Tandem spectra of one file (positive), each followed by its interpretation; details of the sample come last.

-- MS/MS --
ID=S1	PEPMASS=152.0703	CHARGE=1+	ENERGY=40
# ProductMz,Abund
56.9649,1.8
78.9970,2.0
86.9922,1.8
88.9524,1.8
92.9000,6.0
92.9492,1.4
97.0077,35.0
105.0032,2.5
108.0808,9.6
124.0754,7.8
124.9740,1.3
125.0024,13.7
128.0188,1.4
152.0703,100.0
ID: The ion is C8H10NO2+. Retention 2.1 min.

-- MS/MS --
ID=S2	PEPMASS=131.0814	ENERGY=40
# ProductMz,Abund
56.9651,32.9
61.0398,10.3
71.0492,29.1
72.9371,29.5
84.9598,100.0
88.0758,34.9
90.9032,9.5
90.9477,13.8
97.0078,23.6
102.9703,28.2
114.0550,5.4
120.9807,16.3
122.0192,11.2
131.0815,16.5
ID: The ion is C5H11N2O2+. A better scan would help confirm this. Much of the strong signal is not assigned to this ion. Retention 2.1 min.

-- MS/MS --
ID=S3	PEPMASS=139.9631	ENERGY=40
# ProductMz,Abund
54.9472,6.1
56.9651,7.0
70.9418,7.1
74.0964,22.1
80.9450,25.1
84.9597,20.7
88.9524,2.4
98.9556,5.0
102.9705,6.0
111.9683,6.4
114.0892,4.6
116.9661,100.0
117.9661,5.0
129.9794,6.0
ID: Reads as inorganic or metal-containing ion. The spectrum may be mixed. Retention 2.1 min.

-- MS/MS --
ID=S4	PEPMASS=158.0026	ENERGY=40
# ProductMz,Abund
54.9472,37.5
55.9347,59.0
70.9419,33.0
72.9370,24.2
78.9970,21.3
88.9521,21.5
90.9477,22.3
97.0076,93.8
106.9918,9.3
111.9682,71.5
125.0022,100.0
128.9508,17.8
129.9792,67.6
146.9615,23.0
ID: Reads as inorganic or metal-containing ion. Retention 2.1 min.

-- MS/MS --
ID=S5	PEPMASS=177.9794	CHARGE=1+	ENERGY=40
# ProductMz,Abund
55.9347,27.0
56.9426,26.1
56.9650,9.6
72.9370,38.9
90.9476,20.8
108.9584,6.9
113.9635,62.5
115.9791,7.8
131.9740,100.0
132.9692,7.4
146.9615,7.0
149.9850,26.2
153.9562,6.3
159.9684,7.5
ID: Reads as inorganic or metal-containing ion. Retention 2.1 min.

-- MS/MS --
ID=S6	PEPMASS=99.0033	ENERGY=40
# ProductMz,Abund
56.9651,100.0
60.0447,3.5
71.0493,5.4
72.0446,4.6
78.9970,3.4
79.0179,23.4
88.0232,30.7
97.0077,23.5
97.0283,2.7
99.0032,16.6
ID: No annotation. The spectrum may be mixed. Retention 2.1 min.

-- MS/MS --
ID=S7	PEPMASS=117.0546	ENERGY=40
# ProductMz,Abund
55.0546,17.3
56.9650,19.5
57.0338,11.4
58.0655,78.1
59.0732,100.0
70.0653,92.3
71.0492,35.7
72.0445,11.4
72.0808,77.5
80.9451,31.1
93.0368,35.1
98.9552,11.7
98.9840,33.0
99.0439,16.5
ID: Mass differences fit CH2O2 to 71.0492. The spectrum may be mixed. Retention 2.1 min.

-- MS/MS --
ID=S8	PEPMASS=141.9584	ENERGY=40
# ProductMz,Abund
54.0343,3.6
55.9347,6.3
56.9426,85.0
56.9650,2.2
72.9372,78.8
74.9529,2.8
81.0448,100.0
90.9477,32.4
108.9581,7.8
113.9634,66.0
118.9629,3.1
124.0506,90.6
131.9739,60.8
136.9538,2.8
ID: Reads as inorganic or metal-containing ion. A better scan would help confirm this. Retention 2.1 min.

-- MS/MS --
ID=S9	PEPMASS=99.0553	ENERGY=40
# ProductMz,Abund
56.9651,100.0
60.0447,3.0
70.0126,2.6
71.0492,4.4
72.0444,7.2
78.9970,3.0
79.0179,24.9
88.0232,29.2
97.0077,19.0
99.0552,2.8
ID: Best ion formula, uncertain: C4H7N2O+. The call may need more than this one scan. Much of the strong signal is not assigned to this ion. The spectrum may be mixed. Retention 2.1 min.

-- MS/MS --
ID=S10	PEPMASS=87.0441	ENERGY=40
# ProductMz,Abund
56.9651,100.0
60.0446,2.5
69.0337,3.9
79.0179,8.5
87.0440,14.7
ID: Best ion formula, uncertain: C4H7O2+. Much of the strong signal is not assigned to this ion. Retention 2.1 min.

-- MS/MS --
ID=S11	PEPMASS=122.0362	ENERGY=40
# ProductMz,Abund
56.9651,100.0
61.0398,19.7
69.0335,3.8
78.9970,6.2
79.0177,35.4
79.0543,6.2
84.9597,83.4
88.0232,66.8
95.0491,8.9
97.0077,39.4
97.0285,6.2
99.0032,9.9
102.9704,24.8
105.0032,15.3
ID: No annotation. Retention 2.1 min.

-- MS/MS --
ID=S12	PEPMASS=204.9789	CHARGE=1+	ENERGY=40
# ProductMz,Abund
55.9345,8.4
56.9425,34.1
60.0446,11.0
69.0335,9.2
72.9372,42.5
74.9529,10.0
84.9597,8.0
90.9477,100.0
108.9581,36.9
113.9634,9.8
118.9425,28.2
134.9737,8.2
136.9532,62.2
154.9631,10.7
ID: Reads as inorganic or metal-containing ion. Retention 2.1 min.

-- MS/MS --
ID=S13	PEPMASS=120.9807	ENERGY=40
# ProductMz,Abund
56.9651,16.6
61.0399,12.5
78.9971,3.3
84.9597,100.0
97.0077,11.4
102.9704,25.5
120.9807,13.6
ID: Reads as inorganic or metal-containing ion. Retention 2.2 min.

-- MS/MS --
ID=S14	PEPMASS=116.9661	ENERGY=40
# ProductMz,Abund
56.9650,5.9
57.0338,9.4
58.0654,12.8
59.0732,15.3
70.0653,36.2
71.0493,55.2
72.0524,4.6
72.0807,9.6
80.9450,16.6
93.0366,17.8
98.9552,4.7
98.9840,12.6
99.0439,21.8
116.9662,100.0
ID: Mass differences fit 2 H2O to 80.9450. The spectrum may be mixed. Retention 2.2 min.

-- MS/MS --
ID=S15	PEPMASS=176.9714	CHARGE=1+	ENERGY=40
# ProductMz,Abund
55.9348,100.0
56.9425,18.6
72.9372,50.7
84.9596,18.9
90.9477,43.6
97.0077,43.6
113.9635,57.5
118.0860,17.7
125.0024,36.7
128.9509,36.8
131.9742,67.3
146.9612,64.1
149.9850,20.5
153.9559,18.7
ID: Reads as inorganic or metal-containing ion. Retention 2.2 min.

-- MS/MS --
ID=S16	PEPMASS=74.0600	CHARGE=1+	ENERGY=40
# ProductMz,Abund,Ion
55.0544,1.6,
56.0497,21.9,C3H6N+ loss of H2O
56.9651,12.9,
57.0338,25.4,C3H5O+ loss of NH3
58.0290,1.8,C2H4NO+ loss of CH4
59.7049,1.3,
74.0600,100.0,C3H8NO+ precursor
ID: C3H8NO+; most likely C3H7NO as [M+H]+. No structure assigned. Retention 2.2 min.
Structure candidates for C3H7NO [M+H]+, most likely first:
Aminoacetone, CC(=O)CN, p=0.43
Propanamide, CCC(N)=O, p=0.04
3-Aminopropanal, NCCC=O, p=0.03
other, p=0.50

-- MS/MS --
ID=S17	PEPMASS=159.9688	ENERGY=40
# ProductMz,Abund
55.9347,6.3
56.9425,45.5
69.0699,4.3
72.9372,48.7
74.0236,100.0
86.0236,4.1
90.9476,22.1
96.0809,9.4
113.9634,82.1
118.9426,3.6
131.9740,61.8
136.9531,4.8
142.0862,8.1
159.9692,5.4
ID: Reads as inorganic or metal-containing ion. The spectrum may be mixed. Retention 2.2 min.

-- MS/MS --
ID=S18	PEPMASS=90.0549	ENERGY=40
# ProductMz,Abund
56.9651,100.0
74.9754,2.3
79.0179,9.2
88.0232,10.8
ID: Best ion formula, uncertain: C3H8NO2+. Much of the strong signal is not assigned to this ion. The spectrum may be mixed. Retention 2.2 min.

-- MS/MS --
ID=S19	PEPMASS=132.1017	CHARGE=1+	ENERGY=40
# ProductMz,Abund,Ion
69.0700,18.9,C5H9+ loss of CH5NO2
86.0966,100.0,C5H12N+ loss of CH2O2
87.0998,2.5,
ID: Likely Isoleucine, CCC(C)C(N)C(=O)O or a close isomer (C6H13NO2, [M+H]+). Likely class: Carboxylic acids and derivatives. Retention 2.2 min.
Structure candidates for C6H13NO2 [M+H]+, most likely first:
Isoleucine, CCC(C)C(N)C(=O)O, p=0.83
other, p=0.17

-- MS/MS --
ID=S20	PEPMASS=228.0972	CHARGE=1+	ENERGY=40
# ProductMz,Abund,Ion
69.0449,2.1,
95.0240,5.8,C4H3N2O+
112.0504,100.0,C4H6N3O+
113.0539,2.6,
ID: Tentatively Deoxycytidine, N=c1ccn(C2CC(O)C(CO)O2)c(O)n1 (C9H13N3O4, [M+H]+). Retention 2.2 min.
Structure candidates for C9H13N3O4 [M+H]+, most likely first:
Deoxycytidine, N=c1ccn(C2CC(O)C(CO)O2)c(O)n1, p=0.51
CC1OC(n2ccc(N)nc2=O)C(O)C1O, p=0.03
other, p=0.46

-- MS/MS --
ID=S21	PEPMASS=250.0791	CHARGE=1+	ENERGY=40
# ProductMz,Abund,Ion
86.0964,2.4,
134.0324,100.0,C4H5N3NaO+
250.0791,14.2,C9H13N3NaO4+ precursor
ID: C9H13N3NaO4+; most likely C9H13N3O4 as [M+Na]+. No structure assigned. Retention 2.2 min.
Structure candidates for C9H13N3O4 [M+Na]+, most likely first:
Deoxycytidine, N=c1ccn(C2CC(O)C(CO)O2)c(O)n1, p=0.27
other, p=0.73

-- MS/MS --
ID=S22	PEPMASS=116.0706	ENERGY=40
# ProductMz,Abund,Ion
55.0181,3.9,
56.9652,20.8,
57.0338,3.9,
69.0336,9.1,C4H5O+ loss of CH5NO
69.0699,7.8,
70.0652,100.0,C4H8N+ loss of CH2O2
71.0492,84.6,C4H7O+ loss of CH3NO
80.9449,19.0,
93.0368,39.5,
98.0598,4.2,C5H8NO+ loss of H2O
98.9555,4.3,
98.9838,13.4,
99.0440,37.1,C5H7O2+ loss of NH3
116.0704,30.8,C5H10NO2+ precursor
ID: Best ion formula, uncertain: C5H10NO2+. Retention 2.2 min.

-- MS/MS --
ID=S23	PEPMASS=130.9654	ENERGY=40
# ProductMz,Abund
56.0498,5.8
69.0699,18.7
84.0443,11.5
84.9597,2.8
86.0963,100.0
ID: Reads as inorganic or metal-containing ion. A better scan would help confirm this. Retention 2.3 min.

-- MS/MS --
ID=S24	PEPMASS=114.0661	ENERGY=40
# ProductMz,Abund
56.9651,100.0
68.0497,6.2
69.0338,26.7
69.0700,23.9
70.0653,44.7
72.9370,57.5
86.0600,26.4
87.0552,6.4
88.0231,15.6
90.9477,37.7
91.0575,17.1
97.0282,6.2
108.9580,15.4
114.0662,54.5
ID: Best ion formula, uncertain: C4H8N3O+. The call may need more than this one scan. Much of the strong signal is not assigned to this ion. The spectrum may be mixed. Retention 2.3 min.

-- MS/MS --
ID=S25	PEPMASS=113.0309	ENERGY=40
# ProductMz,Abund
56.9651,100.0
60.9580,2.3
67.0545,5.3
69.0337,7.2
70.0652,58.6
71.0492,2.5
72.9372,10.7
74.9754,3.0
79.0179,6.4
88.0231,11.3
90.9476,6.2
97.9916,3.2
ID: Unknown. Retention 2.3 min.

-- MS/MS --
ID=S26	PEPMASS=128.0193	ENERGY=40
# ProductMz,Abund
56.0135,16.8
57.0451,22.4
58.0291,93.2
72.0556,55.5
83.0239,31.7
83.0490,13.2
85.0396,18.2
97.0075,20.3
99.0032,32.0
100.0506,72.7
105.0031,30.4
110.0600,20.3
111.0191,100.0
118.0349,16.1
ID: Not annotated. The spectrum may be mixed. Retention 2.3 min.

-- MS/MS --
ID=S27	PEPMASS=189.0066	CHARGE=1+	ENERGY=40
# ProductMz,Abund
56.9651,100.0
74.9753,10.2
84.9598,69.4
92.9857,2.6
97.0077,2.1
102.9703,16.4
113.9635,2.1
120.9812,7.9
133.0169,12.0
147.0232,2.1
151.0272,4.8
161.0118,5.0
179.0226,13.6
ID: Probably not a sample metabolite as such: calcium adduct ion, CaC5H9O5+. Retention 2.3 min.

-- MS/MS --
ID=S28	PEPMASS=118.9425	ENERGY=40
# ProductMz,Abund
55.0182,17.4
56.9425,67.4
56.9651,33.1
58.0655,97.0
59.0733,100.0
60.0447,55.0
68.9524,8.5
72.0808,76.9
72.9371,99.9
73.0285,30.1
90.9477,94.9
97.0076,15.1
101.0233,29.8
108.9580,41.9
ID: Probably not a sample metabolite as such: iron adduct ion, FeCH3O3+. Retention 2.3 min.

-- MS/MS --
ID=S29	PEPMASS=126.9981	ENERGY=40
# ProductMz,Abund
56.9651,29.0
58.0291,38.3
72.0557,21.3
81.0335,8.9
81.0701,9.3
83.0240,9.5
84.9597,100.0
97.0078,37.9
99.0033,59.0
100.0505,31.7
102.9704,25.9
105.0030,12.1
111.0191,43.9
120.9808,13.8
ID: Mass differences fit CO to 99.0033. The spectrum may be mixed. Retention 2.3 min.

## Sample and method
Sample origin: Canis lupus familiaris
MS platform: Thermo Q Exactive Orbitrap
Sample: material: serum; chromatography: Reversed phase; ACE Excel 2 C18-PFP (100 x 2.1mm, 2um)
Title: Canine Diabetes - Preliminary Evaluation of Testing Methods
